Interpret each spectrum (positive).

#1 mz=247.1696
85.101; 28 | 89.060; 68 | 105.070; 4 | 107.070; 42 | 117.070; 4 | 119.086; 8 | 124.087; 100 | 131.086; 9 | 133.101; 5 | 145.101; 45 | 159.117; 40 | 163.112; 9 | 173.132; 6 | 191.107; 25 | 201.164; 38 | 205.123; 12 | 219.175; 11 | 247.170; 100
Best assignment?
Ion formula C16H23O2+; adduct and structure open. Confidence 1.00. Retention 616 s.
Peak assignments: m/z 85.101 C6H13+ (C10H10O2 lost); m/z 105.070 C8H9+ (C8H14O2 lost); m/z 117.070 C9H9+ (C7H14O2 lost); m/z 119.086 C9H11+ (C7H12O2 lost); m/z 131.086 C10H11+ (C6H12O2 lost); m/z 133.101 C10H13+ (C6H10O2 lost); m/z 145.101 C11H13+ (C5H10O2 lost); m/z 159.117 C12H15+ (C4H8O2 lost); m/z 163.112 C11H15O+ (C5H8O lost); m/z 173.132 C13H17+ (C3H6O2 lost); m/z 191.107 C12H15O2+ (C4H8 lost); m/z 201.164 C15H21+ (CH2O2 lost); m/z 205.123 C13H17O2+ (C3H6 lost); m/z 219.175 C15H23O+ (CO lost); m/z 247.170 C16H23O2+ precursor

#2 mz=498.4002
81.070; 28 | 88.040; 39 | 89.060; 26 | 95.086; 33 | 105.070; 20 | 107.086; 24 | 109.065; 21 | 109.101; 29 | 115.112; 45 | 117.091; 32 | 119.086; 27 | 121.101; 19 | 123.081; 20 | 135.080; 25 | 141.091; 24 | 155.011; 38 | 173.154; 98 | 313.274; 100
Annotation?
Best ion formula, uncertain: C25H56NO8+. The call may need more than this one scan. Confidence 0.65. Retention 616 s.
Peak assignments: m/z 81.070 C6H9+; m/z 89.060 C4H9O2+; m/z 95.086 C7H11+; m/z 105.070 C8H9+; m/z 107.086 C8H11+; m/z 109.065 C7H9O+; m/z 109.101 C8H13+; m/z 115.112 C7H15O+; m/z 117.091 C6H13O2+; m/z 119.086 C9H11+; m/z 121.101 C9H13+; m/z 123.081 C8H11O+; m/z 135.080 C9H11O+; m/z 141.091 C8H13O2+; m/z 173.154 C10H21O2+

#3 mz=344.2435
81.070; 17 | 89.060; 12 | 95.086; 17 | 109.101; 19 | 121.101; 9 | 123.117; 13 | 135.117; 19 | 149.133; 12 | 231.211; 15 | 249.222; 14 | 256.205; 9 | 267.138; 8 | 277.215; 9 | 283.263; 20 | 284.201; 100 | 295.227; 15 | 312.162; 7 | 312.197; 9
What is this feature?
Best ion formula, uncertain: C18H34NO5+. Confidence 0.61. Retention 616 s.
Peak assignments: m/z 81.070 C6H9+; m/z 95.086 C7H11+; m/z 109.101 C8H13+; m/z 121.101 C9H13+; m/z 123.117 C9H15+; m/z 135.117 C10H15+; m/z 149.133 C11H17+ (C7H17NO5 lost); m/z 231.211 C17H27+ (CH7NO5 lost); m/z 249.222 C17H29O+ (CH5NO4 lost)

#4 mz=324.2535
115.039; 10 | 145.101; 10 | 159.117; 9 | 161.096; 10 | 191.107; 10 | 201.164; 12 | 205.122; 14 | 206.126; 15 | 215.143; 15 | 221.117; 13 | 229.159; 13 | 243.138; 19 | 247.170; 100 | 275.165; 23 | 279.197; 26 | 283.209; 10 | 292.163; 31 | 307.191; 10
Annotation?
Ion formula C19H34NO3+; adduct and structure open. A better scan would help confirm this. Retention 617 s.

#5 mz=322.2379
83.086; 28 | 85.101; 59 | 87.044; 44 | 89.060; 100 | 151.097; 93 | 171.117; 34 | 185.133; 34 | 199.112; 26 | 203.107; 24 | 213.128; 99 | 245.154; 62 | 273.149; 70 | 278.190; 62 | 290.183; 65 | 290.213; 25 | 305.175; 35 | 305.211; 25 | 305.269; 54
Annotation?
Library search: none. No confident formula. Precursor loses NH3 to 305.211, CH4O to 290.213. Low-mass fragments fit 89.060 C4H9O2+, 87.044 C4H7O2+, 85.101 C6H13+, 83.086 C6H11+. Often a marker: 89.060 (polyethylene glycol unit); isomers are possible. Retention 617 s.

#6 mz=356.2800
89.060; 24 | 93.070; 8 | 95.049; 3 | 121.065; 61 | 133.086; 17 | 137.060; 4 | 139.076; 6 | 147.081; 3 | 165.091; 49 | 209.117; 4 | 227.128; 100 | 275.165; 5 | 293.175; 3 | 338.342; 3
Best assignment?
[M+NH4]+ of C20H34O4; best candidate, uncertain: CC(C)(C)CC(C)(C)c1ccc(OCCOCCOCCO)cc1. Likely class: Benzene and substituted derivatives. Confidence 0.63. Retention 620 s.
Peak assignments: m/z 93.070 C7H9+; m/z 121.065 C8H9O+; m/z 139.076 C8H11O2+; m/z 165.091 C10H13O2+ (C10H25NO2 lost); m/z 227.128 C12H19O4+ (C8H19N lost)
Possible structures for C20H34O4 [M+NH4]+ (probability): 63% CC(C)(C)CC(C)(C)c1ccc(OCCOCCOCCO)cc1; 6% CCCCCC(C)(C)c1ccc(OCCOCCOCCO)cc1; 31% none of these

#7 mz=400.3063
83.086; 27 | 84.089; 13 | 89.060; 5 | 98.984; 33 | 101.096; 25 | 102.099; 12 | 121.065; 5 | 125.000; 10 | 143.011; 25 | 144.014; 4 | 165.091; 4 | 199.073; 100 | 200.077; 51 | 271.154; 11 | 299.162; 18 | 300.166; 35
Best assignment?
Ion C22H42NO5+, likely [M+NH4]+ of C22H38O5; structure open. Some main peaks are unassigned, so the spectrum may be mixed. Retention 620 s.

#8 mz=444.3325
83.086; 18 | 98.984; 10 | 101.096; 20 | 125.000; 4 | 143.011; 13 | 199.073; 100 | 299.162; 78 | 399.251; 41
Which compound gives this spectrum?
Ion C24H46NO6+, likely [M+NH4]+ of C24H42O6; structure open. Some main peaks are unassigned, so the spectrum may be mixed. Retention 620 s.

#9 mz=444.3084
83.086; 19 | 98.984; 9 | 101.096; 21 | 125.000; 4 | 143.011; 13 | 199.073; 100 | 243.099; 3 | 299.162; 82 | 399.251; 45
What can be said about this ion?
Ion C20H47NO7P+, likely [M+NH4]+ of C20H43O7P; structure open. Confidence 0.85. Retention 621 s.
Peak assignments: m/z 83.086 C6H11+; m/z 98.984 H4O4P+; m/z 101.096 C6H13O+; m/z 143.011 C2H8O5P+; m/z 199.073 C6H16O5P+; m/z 299.162 C12H28O6P+ (C8H19NO lost); m/z 399.251 C18H40O7P+ (C2H7N lost)
Possible structures for C20H43O7P [M+NH4]+ (probability): 10% CCCCCCOCCOP(=O)(OCCOCCCC)OCCOCCCC (in silico); 90% none of these

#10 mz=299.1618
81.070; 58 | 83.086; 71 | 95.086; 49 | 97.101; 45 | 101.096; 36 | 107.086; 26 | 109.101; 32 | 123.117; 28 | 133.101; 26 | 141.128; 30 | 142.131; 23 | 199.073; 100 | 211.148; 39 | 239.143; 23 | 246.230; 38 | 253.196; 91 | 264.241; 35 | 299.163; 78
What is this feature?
[M+H]+ of C12H27O6P; probably Bis(2-butoxyethyl) hydrogen phosphate, CCCCOCCOP(=O)(O)OCCOCCCC or a near isomer. Likely class: Organic phosphoric acids and derivatives. A better scan would help confirm this. Confidence 0.77. Retention 622 s.
Peak assignments: m/z 81.070 C6H9+; m/z 83.086 C6H11+; m/z 95.086 C7H11+; m/z 97.101 C7H13+; m/z 101.096 C6H13O+ (C6H15O5P lost); m/z 107.086 C8H11+ (C4H17O6P lost); m/z 109.101 C8H13+ (C4H15O6P lost); m/z 123.117 C9H15+ (C3H13O6P lost); m/z 133.101 C10H13+ (C2H15O6P lost); m/z 141.128 C9H17O+ (C3H11O5P lost); m/z 199.073 C6H16O5P+ (C6H12O lost); m/z 299.163 C12H28O6P+ precursor
Possible structures for C12H27O6P [M+H]+ (probability): 28% Bis(2-butoxyethyl) hydrogen phosphate, CCCCOCCOP(=O)(O)OCCOCCCC; 72% none of these

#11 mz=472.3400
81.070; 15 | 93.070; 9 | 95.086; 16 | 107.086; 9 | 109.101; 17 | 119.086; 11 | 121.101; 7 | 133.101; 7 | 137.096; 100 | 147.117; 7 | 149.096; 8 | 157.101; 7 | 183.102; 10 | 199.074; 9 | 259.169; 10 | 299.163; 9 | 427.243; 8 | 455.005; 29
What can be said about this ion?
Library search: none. No confident formula. Low-mass fragments fit 157.101 C12H13+, 149.096 C10H13O+, 147.117 C11H15+, 137.096 C9H13O+, 133.101 C10H13+, 121.101 C9H13+, 119.086 C9H11+, 109.101 C8H13+, 107.086 C8H11+, 95.086 C7H11+, 93.070 C7H9+, 81.070 C6H9+. Retention 622 s.

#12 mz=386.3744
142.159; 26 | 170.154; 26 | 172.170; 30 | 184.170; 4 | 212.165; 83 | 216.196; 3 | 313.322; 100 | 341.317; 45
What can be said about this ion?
Best ion formula, uncertain: C22H48N3O2+. Confidence 0.85. Retention 623 s.
Peak assignments: m/z 142.159 C9H20N+; m/z 170.154 C10H20NO+; m/z 172.170 C10H22NO+; m/z 212.165 C12H22NO2+ (C10H26N2 lost); m/z 313.322 C19H41N2O+ (C3H7NO lost); m/z 341.317 C20H41N2O2+ (C2H7N lost)

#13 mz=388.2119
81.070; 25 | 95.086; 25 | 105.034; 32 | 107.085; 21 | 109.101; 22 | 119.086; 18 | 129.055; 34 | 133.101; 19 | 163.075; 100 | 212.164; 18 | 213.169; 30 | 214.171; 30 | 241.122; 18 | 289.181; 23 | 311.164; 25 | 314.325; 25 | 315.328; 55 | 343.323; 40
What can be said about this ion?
Best ion formula, uncertain: C22H30NO5+. A better scan would help confirm this. Confidence 0.88. Retention 623 s.
Peak assignments: m/z 81.070 C6H9+; m/z 95.086 C7H11+; m/z 105.034 C7H5O+; m/z 107.085 C8H11+; m/z 109.101 C8H13+; m/z 119.086 C9H11+; m/z 129.055 C6H9O3+; m/z 133.101 C10H13+; m/z 163.075 C10H11O2+; m/z 212.164 C12H22NO2+ (C10H8O3 lost); m/z 214.171 C16H22+•; m/z 241.122 C16H17O2+ (C6H13NO3 lost); m/z 289.181 C18H25O3+ (C4H5NO2 lost); m/z 311.164 C20H23O3+ (C2H7NO2 lost)

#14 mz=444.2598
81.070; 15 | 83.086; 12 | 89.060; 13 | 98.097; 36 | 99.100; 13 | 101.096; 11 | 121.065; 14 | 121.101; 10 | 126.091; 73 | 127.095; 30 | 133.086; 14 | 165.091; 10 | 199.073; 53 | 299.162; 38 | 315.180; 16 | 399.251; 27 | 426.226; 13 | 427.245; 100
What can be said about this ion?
Best ion formula, uncertain: C22H38NO8+. Retention 624 s.

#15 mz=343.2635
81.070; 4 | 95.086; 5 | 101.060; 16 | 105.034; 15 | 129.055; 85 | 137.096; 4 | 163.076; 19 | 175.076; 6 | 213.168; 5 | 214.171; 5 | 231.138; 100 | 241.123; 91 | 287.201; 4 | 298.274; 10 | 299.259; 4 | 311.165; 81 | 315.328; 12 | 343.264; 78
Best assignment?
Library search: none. No confident formula. Low-mass fragments fit 129.055 C6H9O3+, 101.060 C5H9O2+. Retention 624 s.

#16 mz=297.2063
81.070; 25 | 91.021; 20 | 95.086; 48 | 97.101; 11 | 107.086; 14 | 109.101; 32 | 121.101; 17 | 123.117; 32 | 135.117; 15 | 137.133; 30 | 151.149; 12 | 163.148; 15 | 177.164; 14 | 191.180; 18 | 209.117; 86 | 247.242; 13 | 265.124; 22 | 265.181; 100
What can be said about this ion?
Best ion formula, uncertain: C17H29O4+. Confidence 0.86. Retention 625 s.
Peak assignments: m/z 81.070 C6H9+; m/z 95.086 C7H11+; m/z 97.101 C7H13+; m/z 107.086 C8H11+ (C9H18O4 lost); m/z 109.101 C8H13+ (C9H16O4 lost); m/z 121.101 C9H13+ (C8H16O4 lost); m/z 123.117 C9H15+ (C8H14O4 lost); m/z 135.117 C10H15+ (C7H14O4 lost); m/z 137.133 C10H17+ (C7H12O4 lost); m/z 151.149 C11H19+ (C6H10O4 lost); m/z 163.148 C12H19+ (C5H10O4 lost); m/z 177.164 C13H21+ (C4H8O4 lost); m/z 191.180 C14H23+ (C3H6O4 lost); m/z 209.117 C12H17O3+ (C5H12O lost); m/z 265.181 C16H25O3+ (CH4O lost)
Possible structures for C17H28O4 [M+H]+ (probability): 14% CCCCOC(=O)C=CC(C)CCCC(C)=CC(=O)OC; 3% COC(=O)C1CCC2C(C)(C)CCCC2(C)C1C(=O)OC; 3% 1-O-methyl 2-O-[(4Z)-2,2,5,9-tetramethyldeca-4,8-dienyl], COC(=O)C(=O)OCC(C)(C)CC=C(C)CCC=C(C)C; 80% none of these

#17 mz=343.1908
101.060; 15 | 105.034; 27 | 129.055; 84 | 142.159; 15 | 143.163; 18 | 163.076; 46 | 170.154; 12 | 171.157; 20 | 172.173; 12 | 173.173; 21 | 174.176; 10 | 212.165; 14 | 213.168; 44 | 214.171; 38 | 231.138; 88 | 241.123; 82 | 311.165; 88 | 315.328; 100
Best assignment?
Ion C21H27O4+, likely [M+H]+ of C21H26O4; structure open. Confidence 0.83. Retention 626 s.
Peak assignments: m/z 101.060 C5H9O2+; m/z 105.034 C7H5O+; m/z 129.055 C6H9O3+; m/z 163.076 C10H11O2+ (C11H16O2 lost); m/z 231.138 C15H19O2+ (C6H8O2 lost); m/z 241.123 C16H17O2+ (C5H10O2 lost); m/z 311.165 C20H23O3+ (CH4O lost)

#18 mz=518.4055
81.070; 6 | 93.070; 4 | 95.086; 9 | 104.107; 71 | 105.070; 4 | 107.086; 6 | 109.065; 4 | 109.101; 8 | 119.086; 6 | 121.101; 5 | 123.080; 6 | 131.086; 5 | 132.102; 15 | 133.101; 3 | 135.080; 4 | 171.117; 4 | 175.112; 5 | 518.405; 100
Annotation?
[M+H]+ of C28H55NO7; a weak lead is LDGCC 18:0, CCCCCCCCCCCCCCCCCC(=O)OCC(O)COC(OCC[N+](C)(C)C)C(=O)[O-] or something close to it. Confidence 0.53. Retention 627 s.
Peak assignments: m/z 81.070 C6H9+; m/z 93.070 C7H9+; m/z 95.086 C7H11+; m/z 104.107 C5H14NO+; m/z 105.070 C8H9+; m/z 107.086 C8H11+; m/z 109.065 C7H9O+; m/z 109.101 C8H13+; m/z 119.086 C9H11+; m/z 121.101 C9H13+; m/z 123.080 C8H11O+; m/z 131.086 C10H11+; m/z 132.102 C6H14NO2+; m/z 133.101 C10H13+; m/z 135.080 C9H11O+; m/z 171.117 C13H15+; m/z 175.112 C12H15O+; m/z 518.405 C28H56NO7+ precursor

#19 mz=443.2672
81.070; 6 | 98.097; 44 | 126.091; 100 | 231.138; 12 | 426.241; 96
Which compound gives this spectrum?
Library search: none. Ranked ion formulas (unconfirmed): C27H36N2NaO2+ (score 0.46, explains 100%); C23H40ClN2O4+ (score 0.15, explains 100%). Precursor loses NH3 to 426.241. Low-mass fragments fit 126.091 C7H12NO+, 98.097 C6H12N+, 81.070 C6H9+. Retention 627 s.

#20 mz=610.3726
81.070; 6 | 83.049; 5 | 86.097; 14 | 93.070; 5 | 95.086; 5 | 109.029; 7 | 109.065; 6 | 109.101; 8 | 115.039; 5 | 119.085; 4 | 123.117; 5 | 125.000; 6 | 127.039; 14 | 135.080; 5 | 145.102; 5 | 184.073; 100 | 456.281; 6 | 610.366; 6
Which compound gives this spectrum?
Best ion formula, uncertain: C29H57NO10P+. Likely class: Glycerophospholipids. Confidence 0.80. Retention 628 s.
Peak assignments: m/z 81.070 C6H9+; m/z 83.049 C5H7O+; m/z 86.097 C5H12N+; m/z 93.070 C7H9+; m/z 95.086 C7H11+; m/z 109.029 C6H5O2+; m/z 109.065 C7H9O+; m/z 109.101 C8H13+; m/z 115.039 C5H7O3+; m/z 119.085 C9H11+; m/z 123.117 C9H15+; m/z 125.000 C2H6O4P+; m/z 127.039 C6H7O3+; m/z 135.080 C9H11O+; m/z 145.102 C11H13+; m/z 184.073 C5H15NO4P+; m/z 610.366 C29H57NO10P+ precursor

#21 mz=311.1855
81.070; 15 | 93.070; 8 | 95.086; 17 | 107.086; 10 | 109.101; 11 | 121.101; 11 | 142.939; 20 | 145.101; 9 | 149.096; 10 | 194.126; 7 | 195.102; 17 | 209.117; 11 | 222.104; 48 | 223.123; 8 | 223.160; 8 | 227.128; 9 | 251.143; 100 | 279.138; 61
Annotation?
Ion formula C17H27O5+; adduct and structure open. A better scan would help confirm this. Retention 628 s.

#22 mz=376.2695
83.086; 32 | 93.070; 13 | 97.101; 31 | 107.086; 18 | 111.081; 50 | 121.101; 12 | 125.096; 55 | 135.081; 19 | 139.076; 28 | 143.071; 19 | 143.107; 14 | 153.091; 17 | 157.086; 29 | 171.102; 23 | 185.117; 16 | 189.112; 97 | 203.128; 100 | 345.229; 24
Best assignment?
Ion C19H38NO6+, likely [M+NH4]+ of C19H34O6; structure open. Confidence 0.88. Retention 629 s.
Peak assignments: m/z 83.086 C6H11+; m/z 93.070 C7H9+; m/z 97.101 C7H13+; m/z 107.086 C8H11+; m/z 111.081 C7H11O+; m/z 121.101 C9H13+; m/z 125.096 C8H13O+; m/z 135.081 C9H11O+; m/z 139.076 C8H11O2+; m/z 143.071 C7H11O3+; m/z 143.107 C8H15O2+; m/z 153.091 C9H13O2+; m/z 157.086 C8H13O3+; m/z 171.102 C9H15O3+; m/z 185.117 C10H17O3+ (C9H21NO3 lost); m/z 189.112 C9H17O4+ (C10H21NO2 lost); m/z 203.128 C10H19O4+ (C9H19NO2 lost)

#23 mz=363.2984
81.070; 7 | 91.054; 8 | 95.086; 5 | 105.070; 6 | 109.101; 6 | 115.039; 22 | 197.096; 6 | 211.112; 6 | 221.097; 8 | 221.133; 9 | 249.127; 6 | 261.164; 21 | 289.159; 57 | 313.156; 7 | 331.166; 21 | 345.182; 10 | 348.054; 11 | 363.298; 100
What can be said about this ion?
Ion formula C20H40N2NaO2+; adduct and structure open. Another ion of the same compound would help confirm this. Retention 630 s.

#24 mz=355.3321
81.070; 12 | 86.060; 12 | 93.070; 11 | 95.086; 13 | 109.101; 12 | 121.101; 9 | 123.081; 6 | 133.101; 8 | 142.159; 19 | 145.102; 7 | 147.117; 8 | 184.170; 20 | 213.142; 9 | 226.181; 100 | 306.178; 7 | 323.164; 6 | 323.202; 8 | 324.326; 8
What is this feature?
Ion C21H43N2O2+, likely [M+H]+ of C21H42N2O2; structure open. Likely class: Carboxylic acids and derivatives. Confidence 0.83. Retention 630 s.
Peak assignments: m/z 81.070 C6H9+; m/z 86.060 C4H8NO+; m/z 93.070 C7H9+; m/z 95.086 C7H11+; m/z 109.101 C8H13+; m/z 121.101 C9H13+; m/z 123.081 C8H11O+; m/z 133.101 C10H13+; m/z 142.159 C9H20N+; m/z 145.102 C11H13+; m/z 147.117 C11H15+; m/z 184.170 C11H22NO+ (C10H21NO lost); m/z 226.181 C13H24NO2+ (C8H19N lost)

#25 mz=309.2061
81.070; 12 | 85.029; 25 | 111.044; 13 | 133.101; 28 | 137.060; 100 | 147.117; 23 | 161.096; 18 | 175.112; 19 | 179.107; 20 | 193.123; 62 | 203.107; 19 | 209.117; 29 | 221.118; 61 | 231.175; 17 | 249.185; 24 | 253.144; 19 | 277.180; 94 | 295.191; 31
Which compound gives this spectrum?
Ion C18H29O4+, likely [M+H]+ of C18H28O4; structure open. Confidence 0.76. Retention 630 s.
Peak assignments: m/z 81.070 C6H9+; m/z 85.029 C4H5O2+; m/z 111.044 C6H7O2+ (C12H22O2 lost); m/z 133.101 C10H13+ (C8H16O4 lost); m/z 137.060 C8H9O2+ (C10H20O2 lost); m/z 147.117 C11H15+ (C7H14O4 lost); m/z 161.096 C11H13O+ (C7H16O3 lost); m/z 175.112 C12H15O+ (C6H14O3 lost); m/z 179.107 C11H15O2+ (C7H14O2 lost); m/z 193.123 C12H17O2+ (C6H12O2 lost); m/z 209.117 C12H17O3+ (C6H12O lost); m/z 221.118 C13H17O3+ (C5H12O lost); m/z 231.175 C16H23O+ (C2H6O3 lost); m/z 249.185 C16H25O2+ (C2H4O2 lost); m/z 253.144 C14H21O4+ (C4H8 lost); m/z 277.180 C17H25O3+ (CH4O lost); m/z 295.191 C17H27O4+ (CH2 lost)

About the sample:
Source given for the study: Ocean Environmental Samples
MS platform: Q Exactive
Study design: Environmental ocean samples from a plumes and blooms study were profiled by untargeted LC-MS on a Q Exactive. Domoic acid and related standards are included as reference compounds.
Sample: method: Q Exactive LC-MS
Project: 220420 PlumesBlooms EnvMetabOrbi
Keywords: Ocean
